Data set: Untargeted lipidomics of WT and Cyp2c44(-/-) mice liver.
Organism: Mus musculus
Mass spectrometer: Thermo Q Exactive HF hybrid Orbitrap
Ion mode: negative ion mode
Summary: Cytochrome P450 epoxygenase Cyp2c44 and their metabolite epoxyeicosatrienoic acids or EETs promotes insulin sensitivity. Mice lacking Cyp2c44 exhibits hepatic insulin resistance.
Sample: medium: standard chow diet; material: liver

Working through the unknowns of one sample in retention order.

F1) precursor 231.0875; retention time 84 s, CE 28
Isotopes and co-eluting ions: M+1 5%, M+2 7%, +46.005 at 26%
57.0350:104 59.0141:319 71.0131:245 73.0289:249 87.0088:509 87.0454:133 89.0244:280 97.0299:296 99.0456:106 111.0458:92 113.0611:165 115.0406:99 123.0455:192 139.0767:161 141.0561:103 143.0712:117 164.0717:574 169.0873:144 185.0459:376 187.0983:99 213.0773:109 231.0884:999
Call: Composition C10H15O6-; not identified further.
Peak assignments: 57.0350 C3H5O- loss of C7H10O5; 59.0141 C2H3O2- loss of C8H12O4; 71.0131 C3H3O2- loss of C7H12O4; 73.0289 C3H5O2- loss of C7H10O4; 87.0088 C3H3O3- loss of C7H12O3; 87.0454 C4H7O2- loss of C6H8O4; 89.0244 C3H5O3- loss of C7H10O3; 97.0299 C5H5O2- loss of C5H10O4; 99.0456 C5H7O2- loss of C5H8O4; 111.0458 C6H7O2- loss of C4H8O4; 113.0611 C6H9O2- loss of C4H6O4; 115.0406 C5H7O3- loss of C5H8O3; 123.0455 C7H7O2- loss of C3H8O4; 139.0767 C8H11O2- loss of C2H4O4; 141.0561 C7H9O3- loss of C3H6O3; 143.0712 C7H11O3- loss of C3H4O3; 169.0873 C9H13O3- loss of CH2O3; 185.0459 C8H9O5- loss of C2H6O; 187.0983 C9H15O4- loss of CO2; 213.0773 C10H13O5- loss of H2O; 231.0884 C10H15O6- precursor

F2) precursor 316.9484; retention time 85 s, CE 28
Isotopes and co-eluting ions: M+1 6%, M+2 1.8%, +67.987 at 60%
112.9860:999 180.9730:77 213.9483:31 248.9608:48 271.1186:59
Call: Likely salt cluster ion: C5HO6F6Na2-.

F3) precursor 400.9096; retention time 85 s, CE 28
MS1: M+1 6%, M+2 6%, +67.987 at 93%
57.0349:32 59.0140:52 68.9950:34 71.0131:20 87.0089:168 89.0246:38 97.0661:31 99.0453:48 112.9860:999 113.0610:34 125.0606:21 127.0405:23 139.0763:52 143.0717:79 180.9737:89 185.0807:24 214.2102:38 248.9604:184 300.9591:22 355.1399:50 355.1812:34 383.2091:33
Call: Likely salt cluster ion: C6H2O8F6Na2K-.

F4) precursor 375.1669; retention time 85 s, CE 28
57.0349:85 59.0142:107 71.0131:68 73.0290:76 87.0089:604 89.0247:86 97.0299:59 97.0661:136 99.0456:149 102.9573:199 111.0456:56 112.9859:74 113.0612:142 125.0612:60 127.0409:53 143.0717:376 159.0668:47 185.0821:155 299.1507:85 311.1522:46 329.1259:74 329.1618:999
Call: Best ion formula, uncertain: C17H27O9-. The spectrum may be mixed.
Peak assignments: 57.0349 C3H5O-; 59.0142 C2H3O2-; 71.0131 C3H3O2-; 73.0290 C3H5O2-; 87.0089 C3H3O3-; 89.0247 C3H5O3-; 97.0299 C5H5O2-; 97.0661 C6H9O-; 99.0456 C5H7O2-; 111.0456 C6H7O2-; 113.0612 C6H9O2-; 125.0612 C7H9O2-; 127.0409 C6H7O3-; 143.0717 C7H11O3-; 159.0668 C7H11O4-; 185.0821 C9H13O4- loss of C8H14O5; 299.1507 C15H23O6- loss of C2H4O3; 329.1259 C15H21O8- loss of C2H6O; 329.1618 C16H25O7- loss of CH2O2

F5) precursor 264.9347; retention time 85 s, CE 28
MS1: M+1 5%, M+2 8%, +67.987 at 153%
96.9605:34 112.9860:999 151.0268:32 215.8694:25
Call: Likely salt cluster ion: C4H4O8Na2K-. This scan alone may not settle the call.

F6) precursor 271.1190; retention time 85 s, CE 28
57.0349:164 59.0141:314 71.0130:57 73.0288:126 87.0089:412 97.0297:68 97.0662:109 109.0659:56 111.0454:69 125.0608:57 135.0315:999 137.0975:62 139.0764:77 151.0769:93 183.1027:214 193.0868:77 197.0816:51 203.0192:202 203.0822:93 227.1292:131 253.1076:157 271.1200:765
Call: Composition C13H19O6-; not identified further. The spectrum may be mixed.
Peak assignments: 57.0349 C3H5O-; 59.0141 C2H3O2-; 71.0130 C3H3O2-; 73.0288 C3H5O2- loss of C10H14O4; 87.0089 C3H3O3- loss of C10H16O3; 97.0297 C5H5O2- loss of C8H14O4; 97.0662 C6H9O- loss of C7H10O5; 109.0659 C7H9O- loss of C6H10O5; 111.0454 C6H7O2- loss of C7H12O4; 125.0608 C7H9O2- loss of C6H10O4; 137.0975 C9H13O- loss of C4H6O5; 139.0764 C8H11O2- loss of C5H8O4; 151.0769 C9H11O2- loss of C4H8O4; 183.1027 C10H15O3- loss of C3H4O3; 193.0868 C11H13O3- loss of C2H6O3; 197.0816 C10H13O4- loss of C3H6O2; 227.1292 C12H19O4- loss of CO2; 253.1076 C13H17O5- loss of H2O; 271.1200 C13H19O6- precursor

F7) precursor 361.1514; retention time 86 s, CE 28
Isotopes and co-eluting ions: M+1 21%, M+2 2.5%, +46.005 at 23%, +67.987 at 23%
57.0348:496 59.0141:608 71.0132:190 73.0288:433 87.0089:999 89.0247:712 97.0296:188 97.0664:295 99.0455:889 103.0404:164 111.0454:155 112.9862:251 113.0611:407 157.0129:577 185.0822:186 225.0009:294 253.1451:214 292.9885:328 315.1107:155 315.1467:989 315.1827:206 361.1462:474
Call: Best ion formula, uncertain: C16H25O9-. Another ion of the same compound would help confirm this.
Peak assignments: 57.0348 C3H5O-; 59.0141 C2H3O2-; 71.0132 C3H3O2-; 73.0288 C3H5O2-; 87.0089 C3H3O3-; 89.0247 C3H5O3-; 97.0296 C5H5O2-; 97.0664 C6H9O-; 99.0455 C5H7O2-; 103.0404 C4H7O3-; 111.0454 C6H7O2-; 113.0611 C6H9O2-; 185.0822 C9H13O4- loss of C7H12O5; 253.1451 C14H21O4- loss of C2H4O5; 315.1467 C15H23O7- loss of CH2O2

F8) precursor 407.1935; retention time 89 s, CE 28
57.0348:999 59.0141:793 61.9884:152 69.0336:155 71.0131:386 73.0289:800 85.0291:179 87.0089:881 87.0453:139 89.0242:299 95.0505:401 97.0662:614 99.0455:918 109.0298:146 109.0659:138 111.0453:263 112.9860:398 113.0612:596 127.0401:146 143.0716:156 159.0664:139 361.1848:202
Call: Ranked ion formulas (unconfirmed): C19H27N4O6- 0.63. Under C19H27N4O6-: fragments: 159.0664 C7H11O4-, 143.0716 C7H11O3-, 127.0401 C6H7O3-, 113.0612 C6H9O2-, 111.0453 C6H7O2-, 109.0659 C7H9O-, 109.0298 C6H5O2-, 99.0455 C5H7O2-, 97.0662 C6H9O-, 95.0505 C6H7O-, 89.0242 C3H5O3-, 87.0453 C4H7O2-, 87.0089 C3H3O3-, 85.0291 C4H5O2-, 73.0289 C3H5O2-, 71.0131 C3H3O2-, 59.0141 C2H3O2-, 57.0348 C3H5O-. The spectrum may be mixed.

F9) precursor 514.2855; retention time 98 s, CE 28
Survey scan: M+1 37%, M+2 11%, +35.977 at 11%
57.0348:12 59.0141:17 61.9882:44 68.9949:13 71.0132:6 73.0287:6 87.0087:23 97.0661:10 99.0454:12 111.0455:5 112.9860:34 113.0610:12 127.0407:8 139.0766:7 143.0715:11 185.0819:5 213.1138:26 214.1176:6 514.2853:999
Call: By mass alone: 143.0715 C7H11O3-, 127.0407 C6H7O3-, 113.0610 C6H9O2-, 111.0455 C6H7O2-, 99.0454 C5H7O2-, 97.0661 C6H9O-, 87.0087 C3H3O3-, 59.0141 C2H3O2-, 57.0348 C3H5O-.

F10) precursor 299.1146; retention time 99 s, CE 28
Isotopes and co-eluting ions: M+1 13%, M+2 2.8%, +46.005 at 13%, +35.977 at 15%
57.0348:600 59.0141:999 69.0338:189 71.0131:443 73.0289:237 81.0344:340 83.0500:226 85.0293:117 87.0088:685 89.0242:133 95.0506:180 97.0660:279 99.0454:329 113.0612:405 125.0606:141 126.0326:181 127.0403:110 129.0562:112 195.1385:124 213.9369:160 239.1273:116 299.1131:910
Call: Best ion formula, uncertain: C14H19O7-.
Peak assignments: 57.0348 C3H5O-; 59.0141 C2H3O2-; 69.0338 C4H5O-; 71.0131 C3H3O2-; 73.0289 C3H5O2-; 81.0344 C5H5O-; 83.0500 C5H7O-; 85.0293 C4H5O2-; 87.0088 C3H3O3-; 89.0242 C3H5O3-; 95.0506 C6H7O-; 97.0660 C6H9O-; 99.0454 C5H7O2-; 113.0612 C6H9O2- loss of C8H10O5; 125.0606 C7H9O2- loss of C7H10O5; 126.0326 C6H6O3-•; 127.0403 C6H7O3- loss of C8H12O4; 129.0562 C6H9O3- loss of C8H10O4; 299.1131 C14H19O7- precursor

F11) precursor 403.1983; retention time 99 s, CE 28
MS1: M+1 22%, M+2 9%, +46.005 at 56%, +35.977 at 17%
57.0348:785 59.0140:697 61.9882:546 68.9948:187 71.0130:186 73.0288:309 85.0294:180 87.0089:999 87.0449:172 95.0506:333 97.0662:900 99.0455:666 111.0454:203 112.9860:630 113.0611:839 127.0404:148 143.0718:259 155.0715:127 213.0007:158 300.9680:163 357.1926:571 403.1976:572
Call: Best ion formula, uncertain: C19H31O9-.
Peak assignments: 57.0348 C3H5O-; 59.0140 C2H3O2-; 71.0130 C3H3O2-; 73.0288 C3H5O2-; 85.0294 C4H5O2-; 87.0089 C3H3O3-; 87.0449 C4H7O2-; 95.0506 C6H7O-; 97.0662 C6H9O-; 99.0455 C5H7O2-; 111.0454 C6H7O2-; 113.0611 C6H9O2-; 127.0404 C6H7O3-; 143.0718 C7H11O3-; 155.0715 C8H11O3-; 357.1926 C18H29O7- loss of CH2O2; 403.1976 C19H31O9- precursor

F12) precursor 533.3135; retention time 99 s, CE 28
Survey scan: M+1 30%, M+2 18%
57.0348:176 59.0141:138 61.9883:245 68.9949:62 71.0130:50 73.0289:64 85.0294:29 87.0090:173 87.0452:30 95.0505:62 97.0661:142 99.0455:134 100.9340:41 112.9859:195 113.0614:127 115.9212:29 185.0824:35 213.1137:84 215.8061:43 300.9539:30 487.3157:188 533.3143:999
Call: By mass alone: 113.0614 C6H9O2-, 99.0455 C5H7O2-, 97.0661 C6H9O-, 95.0505 C6H7O-, 87.0452 C4H7O2-, 87.0090 C3H3O3-, 85.0294 C4H5O2-, 59.0141 C2H3O2-, 57.0348 C3H5O-.

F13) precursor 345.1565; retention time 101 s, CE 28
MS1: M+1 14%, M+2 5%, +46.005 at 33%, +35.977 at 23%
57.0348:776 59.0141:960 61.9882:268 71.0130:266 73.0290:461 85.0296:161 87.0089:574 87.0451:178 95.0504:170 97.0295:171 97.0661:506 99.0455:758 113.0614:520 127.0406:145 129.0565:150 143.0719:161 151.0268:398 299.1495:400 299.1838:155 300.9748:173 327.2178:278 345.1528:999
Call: Ranked ion formulas (unconfirmed): C16H25O8- 0.90; C17H21N4O4- 0.09. Under C16H25O8-: peaks explained: 299.1495 C15H23O6-, 143.0719 C7H11O3-, 129.0565 C6H9O3-, 127.0406 C6H7O3-, 113.0614 C6H9O2-, 99.0455 C5H7O2-, 97.0661 C6H9O-, 97.0295 C5H5O2-, 95.0504 C6H7O-, 87.0451 C4H7O2-, 87.0089 C3H3O3-, 85.0296 C4H5O2-, 73.0290 C3H5O2-, 71.0130 C3H3O2-, 59.0141 C2H3O2-, 57.0348 C3H5O-.

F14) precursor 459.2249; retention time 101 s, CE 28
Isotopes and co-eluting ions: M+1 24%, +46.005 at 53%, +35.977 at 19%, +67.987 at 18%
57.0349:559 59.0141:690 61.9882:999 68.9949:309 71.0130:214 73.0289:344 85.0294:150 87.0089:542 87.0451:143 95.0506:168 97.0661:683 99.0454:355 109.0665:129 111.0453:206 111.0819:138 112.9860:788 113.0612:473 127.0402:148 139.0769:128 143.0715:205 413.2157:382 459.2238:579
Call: Composition C22H35O10-; not identified further. This scan alone may not settle the call.
Peak assignments: 57.0349 C3H5O-; 59.0141 C2H3O2-; 71.0130 C3H3O2-; 73.0289 C3H5O2-; 85.0294 C4H5O2-; 87.0089 C3H3O3-; 87.0451 C4H7O2-; 95.0506 C6H7O-; 97.0661 C6H9O-; 99.0454 C5H7O2-; 109.0665 C7H9O-; 111.0453 C6H7O2-; 111.0819 C7H11O-; 113.0612 C6H9O2-; 127.0402 C6H7O3-; 139.0769 C8H11O2-; 143.0715 C7H11O3-; 459.2238 C22H35O10- precursor

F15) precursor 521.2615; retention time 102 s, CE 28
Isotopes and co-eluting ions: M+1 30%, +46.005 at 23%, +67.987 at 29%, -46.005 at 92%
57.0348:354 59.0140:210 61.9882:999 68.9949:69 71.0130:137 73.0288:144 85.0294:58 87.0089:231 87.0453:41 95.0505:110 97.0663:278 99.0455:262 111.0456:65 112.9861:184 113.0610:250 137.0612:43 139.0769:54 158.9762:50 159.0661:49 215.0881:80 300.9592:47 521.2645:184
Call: Best ion formula, uncertain: C24H41O12-. Another ion of the same compound would help confirm this.
Peak assignments: 57.0348 C3H5O-; 59.0140 C2H3O2-; 71.0130 C3H3O2-; 73.0288 C3H5O2-; 85.0294 C4H5O2-; 87.0089 C3H3O3-; 87.0453 C4H7O2-; 95.0505 C6H7O-; 97.0663 C6H9O-; 99.0455 C5H7O2-; 111.0456 C6H7O2-; 113.0610 C6H9O2-; 137.0612 C8H9O2-; 139.0769 C8H11O2-; 159.0661 C7H11O4-; 521.2645 C24H41O12- precursor
